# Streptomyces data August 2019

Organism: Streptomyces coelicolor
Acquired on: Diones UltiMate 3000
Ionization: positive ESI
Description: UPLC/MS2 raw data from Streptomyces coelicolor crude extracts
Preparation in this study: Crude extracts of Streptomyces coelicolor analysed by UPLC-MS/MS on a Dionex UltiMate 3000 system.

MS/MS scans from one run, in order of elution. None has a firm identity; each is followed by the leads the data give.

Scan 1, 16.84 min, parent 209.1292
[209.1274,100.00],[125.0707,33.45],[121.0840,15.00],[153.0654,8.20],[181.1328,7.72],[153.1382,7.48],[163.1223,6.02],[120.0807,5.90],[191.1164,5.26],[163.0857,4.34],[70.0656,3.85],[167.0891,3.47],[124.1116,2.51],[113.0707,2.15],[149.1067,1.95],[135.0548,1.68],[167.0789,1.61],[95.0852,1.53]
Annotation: Tentative composition C11H17N2O2+. Estimated probability 0.63.
Fragment ions: 70.0656: C4H8N+ | 95.0852: C7H11+ | 113.0707: C5H9N2O+ loss of C6H8O | 120.0807: C8H10N+ loss of C3H7NO2 | 124.1116: C8H14N+ loss of C3H3NO2 | 125.0707: C6H9N2O+ loss of C5H8O | 135.0548: C7H7N2O+ loss of C4H10O | 149.1067: C9H13N2+ loss of C2H4O2 | 153.0654: C7H9N2O2+ loss of C4H8 | 153.1382: C9H17N2+ loss of C2O2 | 163.0857: C9H11N2O+ loss of C2H6O | 163.1223: C10H15N2+ loss of CH2O2 | 181.1328: C10H17N2O+ loss of CO | 191.1164: C11H15N2O+ loss of H2O | 209.1274: C11H17N2O2+ precursor

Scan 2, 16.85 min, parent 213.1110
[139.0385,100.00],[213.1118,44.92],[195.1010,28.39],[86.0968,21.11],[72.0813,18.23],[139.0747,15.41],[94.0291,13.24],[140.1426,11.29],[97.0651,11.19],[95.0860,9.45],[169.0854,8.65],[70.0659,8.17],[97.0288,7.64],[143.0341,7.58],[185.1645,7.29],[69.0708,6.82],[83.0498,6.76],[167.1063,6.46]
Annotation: Mass differences fit H2O to 195.1010. Low-mass fragments fit 97.0651 C6H9O+, 97.0288 C5H5O2+, 95.0860 C7H11+, 83.0498 C5H7O+, 72.0813 C4H10N+, 70.0659 C4H8N+, 69.0708 C5H9+. Formula: undetermined. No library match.

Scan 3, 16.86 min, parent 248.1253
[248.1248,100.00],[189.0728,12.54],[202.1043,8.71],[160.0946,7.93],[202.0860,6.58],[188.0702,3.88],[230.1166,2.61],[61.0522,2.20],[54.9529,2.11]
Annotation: Composition C12H19NNaO3+; not identified further. This ion alone may not settle the call.
